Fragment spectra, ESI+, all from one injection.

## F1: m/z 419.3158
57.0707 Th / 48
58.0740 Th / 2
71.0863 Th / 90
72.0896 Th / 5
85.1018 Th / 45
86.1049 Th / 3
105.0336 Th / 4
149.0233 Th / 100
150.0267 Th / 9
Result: Low-mass fragments fit 85.1018 C6H13+, 71.0863 C5H11+. RT 2639 s.

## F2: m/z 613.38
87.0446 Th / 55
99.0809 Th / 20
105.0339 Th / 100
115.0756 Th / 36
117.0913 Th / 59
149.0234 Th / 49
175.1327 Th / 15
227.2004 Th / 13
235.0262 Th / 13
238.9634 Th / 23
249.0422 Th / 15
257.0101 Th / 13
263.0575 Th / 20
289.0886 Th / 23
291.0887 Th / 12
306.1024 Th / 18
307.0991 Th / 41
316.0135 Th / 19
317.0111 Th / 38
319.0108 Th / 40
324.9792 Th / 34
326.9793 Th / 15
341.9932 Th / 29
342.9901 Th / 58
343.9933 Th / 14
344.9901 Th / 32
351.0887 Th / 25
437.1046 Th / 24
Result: Low-mass fragments fit 117.0913 C6H13O2+, 115.0756 C6H11O2+, 99.0809 C6H11O+, 87.0446 C4H7O2+. RT 2639 s.

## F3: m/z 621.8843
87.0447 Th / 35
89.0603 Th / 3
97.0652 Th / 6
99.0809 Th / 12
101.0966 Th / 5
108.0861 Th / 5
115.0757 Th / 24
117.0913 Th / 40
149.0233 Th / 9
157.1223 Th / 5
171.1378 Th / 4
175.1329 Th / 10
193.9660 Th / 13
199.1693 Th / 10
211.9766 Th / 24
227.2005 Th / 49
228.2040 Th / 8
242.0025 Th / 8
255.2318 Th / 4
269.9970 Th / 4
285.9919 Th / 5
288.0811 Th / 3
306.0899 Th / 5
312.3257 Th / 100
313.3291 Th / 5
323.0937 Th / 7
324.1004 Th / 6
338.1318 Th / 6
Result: Low-mass fragments fit 117.0913 C6H13O2+, 115.0757 C6H11O2+, 101.0966 C6H13O+, 99.0809 C6H11O+, 97.0652 C6H9O+, 87.0447 C4H7O2+. RT 2639 s.

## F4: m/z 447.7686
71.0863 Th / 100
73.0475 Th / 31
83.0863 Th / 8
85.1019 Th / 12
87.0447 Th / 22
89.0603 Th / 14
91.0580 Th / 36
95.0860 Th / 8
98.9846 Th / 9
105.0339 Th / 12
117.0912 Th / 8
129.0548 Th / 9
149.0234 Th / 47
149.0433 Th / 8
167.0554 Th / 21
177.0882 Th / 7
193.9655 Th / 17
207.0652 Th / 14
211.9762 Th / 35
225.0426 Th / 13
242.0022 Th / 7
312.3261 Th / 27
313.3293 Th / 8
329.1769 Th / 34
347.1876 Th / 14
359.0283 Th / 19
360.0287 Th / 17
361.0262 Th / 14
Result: Low-mass fragments fit 129.0548 C6H9O3+, 117.0912 C6H13O2+, 95.0860 C7H11+, 89.0603 C4H9O2+, 87.0447 C4H7O2+, 85.1019 C6H13+, 83.0863 C6H11+, 71.0863 C5H11+. RT 2639 s.

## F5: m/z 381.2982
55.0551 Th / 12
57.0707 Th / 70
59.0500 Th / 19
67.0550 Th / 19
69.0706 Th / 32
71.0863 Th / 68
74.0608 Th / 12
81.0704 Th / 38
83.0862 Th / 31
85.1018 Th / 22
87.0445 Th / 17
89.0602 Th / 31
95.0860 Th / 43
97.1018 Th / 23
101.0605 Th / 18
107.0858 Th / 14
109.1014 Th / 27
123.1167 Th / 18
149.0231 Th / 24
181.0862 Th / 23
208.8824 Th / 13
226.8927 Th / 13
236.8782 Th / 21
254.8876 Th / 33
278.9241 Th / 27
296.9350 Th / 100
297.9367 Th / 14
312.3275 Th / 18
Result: Low-mass fragments fit 109.1014 C8H13+, 107.0858 C8H11+, 101.0605 C5H9O2+, 97.1018 C7H13+, 95.0860 C7H11+, 89.0602 C4H9O2+, 87.0445 C4H7O2+, 85.1018 C6H13+, 83.0862 C6H11+, 81.0704 C6H9+, 74.0608 C3H8NO+, 71.0863 C5H11+, 69.0706 C5H9+, 67.0550 C5H7+, 59.0500 C3H7O+, 57.0707 C4H9+. Commonly read as 89.0602 (polyethylene glycol unit), though other structures fit. RT 2640 s.

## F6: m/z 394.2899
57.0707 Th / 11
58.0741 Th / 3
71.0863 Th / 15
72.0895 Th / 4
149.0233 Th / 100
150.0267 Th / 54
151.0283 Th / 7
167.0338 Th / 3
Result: Low-mass fragments fit 71.0863 C5H11+, 57.0707 C4H9+. RT 2640 s.

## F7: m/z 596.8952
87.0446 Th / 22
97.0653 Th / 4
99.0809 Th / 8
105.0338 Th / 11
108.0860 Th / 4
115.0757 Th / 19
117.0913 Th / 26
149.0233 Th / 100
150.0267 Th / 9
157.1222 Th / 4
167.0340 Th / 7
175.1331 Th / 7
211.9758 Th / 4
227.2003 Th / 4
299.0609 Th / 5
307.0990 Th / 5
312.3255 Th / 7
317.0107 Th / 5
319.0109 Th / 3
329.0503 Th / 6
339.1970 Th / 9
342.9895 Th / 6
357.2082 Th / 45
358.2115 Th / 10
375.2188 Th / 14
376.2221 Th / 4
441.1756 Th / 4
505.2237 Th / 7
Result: Low-mass fragments fit 117.0913 C6H13O2+, 115.0757 C6H11O2+, 99.0809 C6H11O+, 87.0446 C4H7O2+. RT 2640 s.

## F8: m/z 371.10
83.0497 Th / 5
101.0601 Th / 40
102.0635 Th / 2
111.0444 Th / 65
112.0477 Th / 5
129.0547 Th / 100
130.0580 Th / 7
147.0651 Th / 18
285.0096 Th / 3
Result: Low-mass fragments fit 111.0444 C6H7O2+, 101.0601 C5H9O2+. RT 2641 s.

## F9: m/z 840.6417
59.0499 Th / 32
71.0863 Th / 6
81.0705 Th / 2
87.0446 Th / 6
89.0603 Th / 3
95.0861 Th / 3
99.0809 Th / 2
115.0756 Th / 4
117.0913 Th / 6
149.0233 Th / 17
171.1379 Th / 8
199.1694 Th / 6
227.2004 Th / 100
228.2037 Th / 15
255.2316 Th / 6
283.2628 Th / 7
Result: Low-mass fragments fit 117.0913 C6H13O2+, 87.0446 C4H7O2+, 71.0863 C5H11+, 59.0499 C3H7O+. RT 2643 s.

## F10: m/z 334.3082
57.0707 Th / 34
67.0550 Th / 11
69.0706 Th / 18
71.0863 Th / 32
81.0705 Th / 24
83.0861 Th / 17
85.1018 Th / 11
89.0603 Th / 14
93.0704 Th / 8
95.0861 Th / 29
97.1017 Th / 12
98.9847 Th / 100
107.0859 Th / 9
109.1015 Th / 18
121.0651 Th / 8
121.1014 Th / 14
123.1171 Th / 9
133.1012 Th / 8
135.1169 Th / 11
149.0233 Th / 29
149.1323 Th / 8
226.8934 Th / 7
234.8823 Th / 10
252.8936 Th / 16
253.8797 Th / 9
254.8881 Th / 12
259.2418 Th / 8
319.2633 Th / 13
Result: Low-mass fragments fit 123.1171 C9H15+, 121.1014 C9H13+, 121.0651 C8H9O+, 109.1015 C8H13+, 107.0859 C8H11+, 97.1017 C7H13+, 95.0861 C7H11+, 93.0704 C7H9+, 89.0603 C4H9O2+, 85.1018 C6H13+, 83.0861 C6H11+, 81.0705 C6H9+, 71.0863 C5H11+, 69.0706 C5H9+, 67.0550 C5H7+. RT 2646 s.

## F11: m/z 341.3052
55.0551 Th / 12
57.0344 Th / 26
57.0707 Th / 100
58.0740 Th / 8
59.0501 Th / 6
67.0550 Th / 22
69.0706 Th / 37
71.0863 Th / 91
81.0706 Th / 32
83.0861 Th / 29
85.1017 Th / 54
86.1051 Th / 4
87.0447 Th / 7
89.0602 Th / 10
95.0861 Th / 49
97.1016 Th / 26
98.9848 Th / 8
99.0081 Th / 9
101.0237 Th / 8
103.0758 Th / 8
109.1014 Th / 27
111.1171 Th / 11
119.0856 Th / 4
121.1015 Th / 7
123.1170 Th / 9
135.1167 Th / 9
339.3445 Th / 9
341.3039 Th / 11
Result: Low-mass fragments fit 123.1170 C9H15+, 121.1015 C9H13+, 111.1171 C8H15+, 109.1014 C8H13+, 103.0758 C5H11O2+, 101.0237 C4H5O3+, 99.0081 C4H3O3+, 97.1016 C7H13+, 95.0861 C7H11+, 89.0602 C4H9O2+, 87.0447 C4H7O2+, 85.1017 C6H13+, 83.0861 C6H11+, 81.0706 C6H9+, 71.0863 C5H11+, 69.0706 C5H9+, 67.0550 C5H7+. RT 2646 s.

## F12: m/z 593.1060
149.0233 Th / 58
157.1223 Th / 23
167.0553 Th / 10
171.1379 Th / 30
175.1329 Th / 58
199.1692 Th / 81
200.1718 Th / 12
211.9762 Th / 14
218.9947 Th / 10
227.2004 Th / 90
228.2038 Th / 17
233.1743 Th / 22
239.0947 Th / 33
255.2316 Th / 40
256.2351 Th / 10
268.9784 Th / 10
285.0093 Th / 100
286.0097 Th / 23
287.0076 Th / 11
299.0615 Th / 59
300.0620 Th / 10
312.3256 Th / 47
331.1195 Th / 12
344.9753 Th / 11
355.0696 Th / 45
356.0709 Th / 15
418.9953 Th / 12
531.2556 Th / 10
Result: No confident match or formula. RT 2648 s.

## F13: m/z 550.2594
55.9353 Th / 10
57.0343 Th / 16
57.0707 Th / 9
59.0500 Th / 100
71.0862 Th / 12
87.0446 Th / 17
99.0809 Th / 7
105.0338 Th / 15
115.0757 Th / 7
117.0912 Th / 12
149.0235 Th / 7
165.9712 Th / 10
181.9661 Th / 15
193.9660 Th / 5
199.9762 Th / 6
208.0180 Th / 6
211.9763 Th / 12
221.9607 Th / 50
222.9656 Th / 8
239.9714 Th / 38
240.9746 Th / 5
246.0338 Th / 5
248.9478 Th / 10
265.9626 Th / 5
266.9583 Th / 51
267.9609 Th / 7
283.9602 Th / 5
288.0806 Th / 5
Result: Low-mass fragments fit 117.0912 C6H13O2+, 115.0757 C6H11O2+, 99.0809 C6H11O+, 87.0446 C4H7O2+, 71.0862 C5H11+, 59.0500 C3H7O+, 57.0343 C3H5O+. RT 2649 s.

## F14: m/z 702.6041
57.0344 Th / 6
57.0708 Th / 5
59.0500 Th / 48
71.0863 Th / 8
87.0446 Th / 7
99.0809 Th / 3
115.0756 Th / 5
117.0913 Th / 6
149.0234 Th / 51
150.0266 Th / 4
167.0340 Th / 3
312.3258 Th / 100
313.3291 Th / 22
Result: Low-mass fragments fit 117.0913 C6H13O2+, 87.0446 C4H7O2+, 71.0863 C5H11+, 59.0500 C3H7O+. RT 2658 s.

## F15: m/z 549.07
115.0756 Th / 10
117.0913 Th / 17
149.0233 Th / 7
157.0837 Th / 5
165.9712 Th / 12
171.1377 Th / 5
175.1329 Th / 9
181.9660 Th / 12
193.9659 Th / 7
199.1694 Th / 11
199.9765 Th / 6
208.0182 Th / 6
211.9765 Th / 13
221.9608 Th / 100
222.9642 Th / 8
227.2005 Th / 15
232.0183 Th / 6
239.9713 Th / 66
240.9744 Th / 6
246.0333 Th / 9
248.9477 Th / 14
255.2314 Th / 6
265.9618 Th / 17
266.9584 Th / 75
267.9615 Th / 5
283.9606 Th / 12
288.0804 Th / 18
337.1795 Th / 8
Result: Low-mass fragments fit 117.0913 C6H13O2+, 115.0756 C6H11O2+. RT 2659 s.

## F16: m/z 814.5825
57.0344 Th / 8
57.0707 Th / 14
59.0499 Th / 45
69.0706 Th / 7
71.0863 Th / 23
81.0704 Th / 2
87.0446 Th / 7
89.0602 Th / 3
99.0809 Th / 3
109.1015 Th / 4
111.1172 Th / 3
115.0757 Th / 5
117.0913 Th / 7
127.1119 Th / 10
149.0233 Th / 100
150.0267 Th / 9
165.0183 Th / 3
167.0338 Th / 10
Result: Low-mass fragments fit 127.1119 C8H15O+, 117.0913 C6H13O2+, 87.0446 C4H7O2+, 71.0863 C5H11+, 69.0706 C5H9+, 59.0499 C3H7O+. RT 2660 s.

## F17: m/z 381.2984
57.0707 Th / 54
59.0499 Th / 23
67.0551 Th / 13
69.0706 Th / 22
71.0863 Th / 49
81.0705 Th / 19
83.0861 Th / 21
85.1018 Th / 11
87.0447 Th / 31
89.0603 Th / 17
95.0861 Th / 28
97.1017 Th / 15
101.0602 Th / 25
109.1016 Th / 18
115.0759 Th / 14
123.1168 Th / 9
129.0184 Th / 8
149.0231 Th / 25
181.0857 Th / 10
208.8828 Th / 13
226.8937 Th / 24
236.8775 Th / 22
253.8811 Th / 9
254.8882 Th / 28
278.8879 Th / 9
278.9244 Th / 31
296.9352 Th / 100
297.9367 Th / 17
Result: Low-mass fragments fit 115.0759 C6H11O2+, 109.1016 C8H13+, 101.0602 C5H9O2+, 97.1017 C7H13+, 95.0861 C7H11+, 89.0603 C4H9O2+, 87.0447 C4H7O2+, 85.1018 C6H13+, 83.0861 C6H11+, 81.0705 C6H9+, 71.0863 C5H11+, 69.0706 C5H9+, 67.0551 C5H7+, 59.0499 C3H7O+. Commonly read as 89.0603 (polyethylene glycol unit), though other structures fit. RT 2662 s.

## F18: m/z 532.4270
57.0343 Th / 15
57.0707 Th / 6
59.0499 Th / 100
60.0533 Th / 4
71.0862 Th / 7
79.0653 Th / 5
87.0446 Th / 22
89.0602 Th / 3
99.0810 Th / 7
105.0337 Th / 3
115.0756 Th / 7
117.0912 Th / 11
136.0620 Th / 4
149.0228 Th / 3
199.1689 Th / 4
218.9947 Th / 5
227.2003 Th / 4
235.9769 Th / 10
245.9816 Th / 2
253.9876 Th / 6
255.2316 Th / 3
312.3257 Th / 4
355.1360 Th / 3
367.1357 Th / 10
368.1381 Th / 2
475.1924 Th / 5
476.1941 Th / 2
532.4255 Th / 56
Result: Low-mass fragments fit 117.0912 C6H13O2+, 115.0756 C6H11O2+, 99.0810 C6H11O+, 87.0446 C4H7O2+, 71.0862 C5H11+, 59.0499 C3H7O+, 57.0343 C3H5O+. RT 2663 s.

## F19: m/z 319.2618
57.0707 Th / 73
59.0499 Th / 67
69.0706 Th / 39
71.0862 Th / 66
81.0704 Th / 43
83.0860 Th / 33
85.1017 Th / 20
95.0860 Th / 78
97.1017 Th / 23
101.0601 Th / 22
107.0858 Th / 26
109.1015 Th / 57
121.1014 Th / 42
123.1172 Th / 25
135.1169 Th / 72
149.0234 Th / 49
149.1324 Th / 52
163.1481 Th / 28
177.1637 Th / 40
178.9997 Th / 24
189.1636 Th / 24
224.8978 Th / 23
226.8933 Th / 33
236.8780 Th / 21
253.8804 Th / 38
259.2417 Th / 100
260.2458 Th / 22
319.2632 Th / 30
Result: Low-mass fragments fit 123.1172 C9H15+, 121.1014 C9H13+, 109.1015 C8H13+, 107.0858 C8H11+, 101.0601 C5H9O2+, 97.1017 C7H13+, 95.0860 C7H11+, 85.1017 C6H13+, 83.0860 C6H11+, 81.0704 C6H9+, 71.0862 C5H11+, 69.0706 C5H9+, 59.0499 C3H7O+, 57.0707 C4H9+. RT 2663 s.

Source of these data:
Organism: Theonella swinhoei
Mass spectrometer: Q Exactive
Strain: yellow chemotype
Material: whole sponge
Project: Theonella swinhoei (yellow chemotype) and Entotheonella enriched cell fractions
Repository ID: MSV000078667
